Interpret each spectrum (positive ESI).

MsmsSpectrum(id="S1", precursor_mz=688.4561, mz_array=[86.0965, 87.0980, 104.1062, 124.9997, 184.0750, 185.0765, 688.4585], intensity_array=[29, 3, 3, 23, 100, 3, 4], label=["C5H12N+", "", "", "", "", "", "precursor"])
Call: Tentative composition C36H67NO9P+. Class: Glycerophospholipids. Retention 223 s.

MsmsSpectrum(id="S2", precursor_mz=580.3643, mz_array=[79.0536, 81.0709, 86.0964, 87.1003, 89.0618, 91.0534, 93.0720, 95.0847, 98.9840, 104.1064, 109.1012, 111.0431, 113.0604, 125.0003, 133.0845, 143.0114, 151.0915, 155.0206, 159.0676, 184.0739, 185.0741, 439.3305], intensity_array=[6, 8, 35, 8, 4, 4, 7, 5, 4, 10, 7, 4, 4, 29, 10, 4, 4, 4, 5, 100, 6, 5], label=["C6H7+", "C6H9+", "C5H12N+", "", "", "", "C7H9+", "C7H11+", "H4O4P+", "C5H14NO+", "C8H13+", "C6H7O2+", "", "", "C6H13O3+", "", "", "", "", "", "", ""])
Call: Ion C28H55NO9P+, likely [M+H]+ of C28H54NO9P; structure open. Class: Glycerophospholipids. Retention 223 s.

MsmsSpectrum(id="S3", precursor_mz=123.0560, mz_array=[78.0343, 80.0494, 83.0739, 94.0655, 96.0453, 105.0416, 108.0563, 123.0557], intensity_array=[5, 100, 3, 4, 31, 5, 4, 75], label=["C5H4N+", "C5H6N+", "", "", "C5H6NO+", "", "", "precursor"])
Call: [M+H]+ of C6H6N2O, probably Nicotinamide, NC(=O)c1cccnc1. A better scan would help confirm this. Retention 225 s.
Ranked candidates for C6H6N2O [M+H]+: Nicotinamide, NC(=O)c1cccnc1 0.82; other 0.18

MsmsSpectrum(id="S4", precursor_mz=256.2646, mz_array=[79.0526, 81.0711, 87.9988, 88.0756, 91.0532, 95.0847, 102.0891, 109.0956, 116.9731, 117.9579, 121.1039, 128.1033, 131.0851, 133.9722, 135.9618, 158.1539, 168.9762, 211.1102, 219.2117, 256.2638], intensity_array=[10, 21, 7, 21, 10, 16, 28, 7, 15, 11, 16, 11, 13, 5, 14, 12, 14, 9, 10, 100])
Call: Composition C16H34NO+; not identified further. A better scan would help confirm this. Retention 226 s.

MsmsSpectrum(id="S5", precursor_mz=228.2337, mz_array=[84.0804, 95.0842, 96.0889, 97.0671, 97.8577, 105.0707, 112.0879, 118.9666, 191.1003, 210.2217, 228.2327], intensity_array=[26, 10, 10, 9, 5, 8, 10, 8, 11, 15, 100], label=["C5H10N+", "C7H11+", "", "", "", "", "", "", "", "C14H28N+", "precursor"])
Call: Tentative composition C14H30NO+. Retention 227 s.

MsmsSpectrum(id="S6", precursor_mz=228.2335, mz_array=[81.0692, 82.0817, 83.0867, 84.0819, 91.0539, 98.0955, 107.0851, 112.1131, 116.9744, 118.9675, 121.1036, 122.0970, 124.0891, 142.0917, 211.1775, 228.2341], intensity_array=[6, 10, 8, 34, 8, 19, 6, 9, 8, 4, 8, 9, 5, 5, 6, 100], label=["C6H9+", "", "C6H11+", "C5H10N+", "", "C6H12N+", "C8H11+", "C7H14N+", "", "", "", "", "", "", "", "precursor"])
Call: Tentative composition C14H30NO+. A better scan would help confirm this. Retention 228 s.

MsmsSpectrum(id="S7", precursor_mz=123.0558, mz_array=[78.0327, 80.0494, 96.0324, 96.0463, 123.0562], intensity_array=[7, 87, 8, 26, 100], label=["C5H4N+", "C5H6N+", "", "C5H6NO+", "precursor"])
Call: [M+H]+ of C6H6N2O, probably Nicotinamide, NC(=O)c1cccnc1. Class: Pyridines and derivatives. Retention 228 s.
Ranked candidates for C6H6N2O [M+H]+: Nicotinamide, NC(=O)c1cccnc1 0.89; other 0.11

MsmsSpectrum(id="S8", precursor_mz=580.3635, mz_array=[83.0490, 85.0270, 86.0962, 87.0989, 95.0864, 98.9853, 99.0438, 107.0879, 125.0018, 129.0559, 147.1170, 155.0095, 159.0643, 161.1351, 169.1125, 184.0752, 185.0780, 439.3466, 440.3517, 510.3136, 578.3477, 580.3610], intensity_array=[5, 5, 48, 5, 4, 18, 8, 3, 30, 7, 3, 4, 4, 3, 3, 100, 5, 7, 4, 4, 3, 13], label=["C5H7O+", "C4H5O2+", "C5H12N+", "", "C7H11+", "H4O4P+", "C5H7O2+", "", "", "C6H9O3+", "", "", "C7H11O4+", "", "", "", "", "C26H47O5+", "", "", "", "precursor"])
Call: Tentative composition C28H55NO9P+. Class: Glycerophospholipids. Retention 228 s.

MsmsSpectrum(id="S9", precursor_mz=123.0560, mz_array=[78.0352, 80.0494, 96.0441, 105.0467, 107.0741, 112.0384, 117.0214, 123.0561], intensity_array=[5, 100, 12, 14, 5, 4, 2, 60], label=["C5H4N+", "C5H6N+", "C5H6NO+", "C6H5N2+", "", "", "", "precursor"])
Call: [M+H]+ of C6H6N2O, probably Nicotinamide, NC(=O)c1cccnc1. Class: Pyridines and derivatives. Retention 230 s.
Ranked candidates for C6H6N2O [M+H]+: Nicotinamide, NC(=O)c1cccnc1 0.88; other 0.12

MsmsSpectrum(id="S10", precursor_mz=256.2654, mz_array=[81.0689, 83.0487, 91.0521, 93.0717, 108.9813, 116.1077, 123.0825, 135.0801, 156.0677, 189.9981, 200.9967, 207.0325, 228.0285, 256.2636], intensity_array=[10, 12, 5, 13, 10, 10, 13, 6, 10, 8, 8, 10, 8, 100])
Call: Tentative composition C16H34NO+. A better scan would help confirm this. Retention 230 s.

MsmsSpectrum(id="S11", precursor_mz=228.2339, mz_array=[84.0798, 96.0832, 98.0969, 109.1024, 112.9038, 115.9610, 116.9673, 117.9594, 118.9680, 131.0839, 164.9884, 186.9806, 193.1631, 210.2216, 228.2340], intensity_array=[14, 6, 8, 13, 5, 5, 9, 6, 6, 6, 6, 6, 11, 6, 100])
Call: Tentative composition C14H30NO+. A better scan would help confirm this. Retention 231 s.

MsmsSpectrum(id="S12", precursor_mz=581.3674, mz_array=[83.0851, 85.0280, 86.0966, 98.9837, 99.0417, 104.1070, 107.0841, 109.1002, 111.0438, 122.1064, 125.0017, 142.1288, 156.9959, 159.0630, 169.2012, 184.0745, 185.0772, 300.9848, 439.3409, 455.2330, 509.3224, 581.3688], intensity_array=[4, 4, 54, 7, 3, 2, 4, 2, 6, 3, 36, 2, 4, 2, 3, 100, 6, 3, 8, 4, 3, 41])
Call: A weak lead: PC 20:1;O, C28H54NO9P, [M+H]+. The selected precursor is its M+1 isotope peak. Retention 231 s.

MsmsSpectrum(id="S13", precursor_mz=854.5530, mz_array=[86.0965, 125.0003, 184.0745, 185.0776], intensity_array=[20, 14, 100, 5], label=["C5H12N+", "", "", ""])
Call: A weak lead: PC 38:6;O3, C46H80NO11P, [M+H]+. Retention 233 s.

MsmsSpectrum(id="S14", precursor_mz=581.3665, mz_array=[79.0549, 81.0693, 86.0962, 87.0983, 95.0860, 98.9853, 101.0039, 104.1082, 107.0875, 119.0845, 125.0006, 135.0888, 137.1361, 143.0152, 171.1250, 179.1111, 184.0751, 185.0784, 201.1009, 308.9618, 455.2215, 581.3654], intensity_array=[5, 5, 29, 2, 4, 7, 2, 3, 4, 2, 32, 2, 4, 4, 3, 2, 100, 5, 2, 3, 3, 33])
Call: A weak lead: PC 20:1;O, C28H54NO9P, [M+H]+. The selected precursor is its M+1 isotope peak. Retention 233 s.

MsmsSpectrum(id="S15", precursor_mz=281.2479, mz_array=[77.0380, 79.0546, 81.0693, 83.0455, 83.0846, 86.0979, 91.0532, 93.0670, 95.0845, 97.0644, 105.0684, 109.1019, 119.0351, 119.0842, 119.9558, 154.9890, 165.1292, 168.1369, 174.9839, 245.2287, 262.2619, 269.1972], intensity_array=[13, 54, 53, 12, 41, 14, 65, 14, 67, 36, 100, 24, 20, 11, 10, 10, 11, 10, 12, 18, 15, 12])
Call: Losses from the precursor: 2 H2O to 245.2287. By mass alone: 83.0846 C6H11+. Retention 234 s.

MsmsSpectrum(id="S16", precursor_mz=854.5565, mz_array=[86.0966, 125.0004, 184.0744, 185.0778], intensity_array=[21, 14, 100, 6], label=["C5H12N+", "", "", ""])
Call: A weak lead: PC 38:6;O3, C46H80NO11P, [M+H]+. Retention 242 s.

MsmsSpectrum(id="S17", precursor_mz=608.3937, mz_array=[79.0524, 84.0794, 85.0277, 85.1024, 86.0961, 87.1008, 88.0383, 95.0864, 98.9849, 104.1044, 125.0000, 126.0050, 129.1043, 143.0067, 144.9939, 167.8428, 169.0917, 184.0746, 185.0733, 227.0063, 278.9445, 425.3218], intensity_array=[6, 3, 8, 5, 44, 3, 4, 4, 5, 4, 40, 5, 4, 3, 3, 4, 3, 100, 5, 3, 3, 6], label=["", "", "C4H5O2+", "C6H13+", "C5H12N+", "", "C3H6NO2+", "C7H11+", "H4O4P+", "", "", "", "", "", "", "", "", "", "", "", "", ""])
Call: A weak lead: PC 22:1;O, C30H58NO9P, [M+H]+. Retention 255 s.

MsmsSpectrum(id="S18", precursor_mz=298.3126, mz_array=[77.0408, 86.0611, 90.0639, 92.9673, 130.9982, 143.1253, 149.1351, 172.1136, 173.9289, 174.1386, 203.9633, 218.1342, 256.2636, 257.2658, 266.9956, 290.8095, 296.3023, 298.3104], intensity_array=[6, 15, 4, 6, 7, 9, 6, 7, 12, 7, 6, 4, 64, 6, 6, 4, 8, 100], label=["", "C4H8NO+", "", "", "", "", "", "", "", "", "", "", "C16H34NO+", "", "", "", "", "precursor"])
Call: Ion C19H40NO+, likely [M+H]+ of C19H39NO; structure open. A better scan would help confirm this. Retention 259 s.

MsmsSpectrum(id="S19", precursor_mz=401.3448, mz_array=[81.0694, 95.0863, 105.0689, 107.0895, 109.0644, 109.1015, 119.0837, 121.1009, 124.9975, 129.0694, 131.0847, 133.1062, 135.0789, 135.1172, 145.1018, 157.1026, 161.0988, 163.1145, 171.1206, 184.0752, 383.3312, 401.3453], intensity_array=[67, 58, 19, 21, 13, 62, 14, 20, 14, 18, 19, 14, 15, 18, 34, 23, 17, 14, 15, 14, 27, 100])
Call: By mass alone: 95.0863 C7H11+. Retention 260 s.

MsmsSpectrum(id="S20", precursor_mz=298.3119, mz_array=[79.0508, 83.0840, 86.0623, 87.0678, 107.0609, 109.0658, 116.1080, 120.9851, 121.0932, 168.1750, 227.0390, 256.2671, 257.2681, 268.7825, 298.3115], intensity_array=[7, 7, 7, 6, 6, 5, 12, 5, 4, 6, 5, 74, 23, 5, 100], label=["", "C6H11+", "", "", "", "", "C6H14NO+", "", "", "C11H22N+", "", "C16H34NO+", "", "", "precursor"])
Call: Ion C19H40NO+, likely [M+H]+ of C19H39NO; structure open. Retention 260 s.
Ranked candidates for C19H39NO [M+H]+: Hexadecanoic acid propylamide, CCCCCCCCCCCCCCCC(=O)NCCC 0.15; Palmitoylisopropylamide, CCCCCCCCCCCCCCCC(=O)NC(C)C 0.09; other 0.76

MsmsSpectrum(id="S21", precursor_mz=401.3445, mz_array=[79.0534, 81.0713, 91.0552, 95.0886, 109.1024, 119.0876, 121.1005, 129.0720, 133.0589, 135.1185, 141.0715, 145.1062, 147.0818, 147.1156, 157.1032, 159.1177, 175.1153, 177.1304, 183.1164, 341.2882, 383.3367, 401.3434], intensity_array=[100, 77, 54, 52, 65, 28, 26, 39, 20, 22, 25, 31, 31, 21, 28, 29, 37, 21, 23, 21, 43, 64], label=["C6H7+", "C6H9+", "C7H7+", "", "C8H13+", "C9H11+", "C9H13+", "C10H9+", "", "C10H15+", "C11H9+", "", "C10H11O+", "C11H15+", "C12H13+", "C12H15+", "", "", "C14H15+", "C24H37O+", "", "precursor"])
Call: Tentative composition C27H45O2+. Retention 261 s.
Ranked candidates for C27H44O2 [M+H]+: alfacalcidol, C=C1C(=CC=C2CCCC3(C)C2CCC3C(C)CCCC(C)C)CC(O)CC1O 0.33; 7-Oxocholesterol, CC(C)CCCC(C)C1CCC2C3C(=O)C=C4CC(O)CCC4(C)C3CCC12C 0.07; 25-epoxycholesterol, CC(CCC1OC1(C)C)C1CCC2C3CC=C4CC(O)CCC4(C)C3CCC12C 0.03; other 0.57

MsmsSpectrum(id="S22", precursor_mz=123.0562, mz_array=[78.0351, 80.0501, 81.0527, 94.0669, 94.9447, 96.0457, 123.0561], intensity_array=[14, 91, 15, 4, 7, 26, 100], label=["C5H4N+", "C5H6N+", "", "", "", "C5H6NO+", "precursor"])
Call: [M+H]+ of C6H6N2O, probably Nicotinamide, NC(=O)c1cccnc1. Class: Pyridines and derivatives. Retention 262 s.
Ranked candidates for C6H6N2O [M+H]+: Nicotinamide, NC(=O)c1cccnc1 0.89; other 0.11

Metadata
Organism: Mus musculus
MS platform: maXis
Study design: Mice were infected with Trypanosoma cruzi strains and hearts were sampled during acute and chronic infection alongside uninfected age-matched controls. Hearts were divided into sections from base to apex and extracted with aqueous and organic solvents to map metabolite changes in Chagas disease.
Material: heart tissue
Health: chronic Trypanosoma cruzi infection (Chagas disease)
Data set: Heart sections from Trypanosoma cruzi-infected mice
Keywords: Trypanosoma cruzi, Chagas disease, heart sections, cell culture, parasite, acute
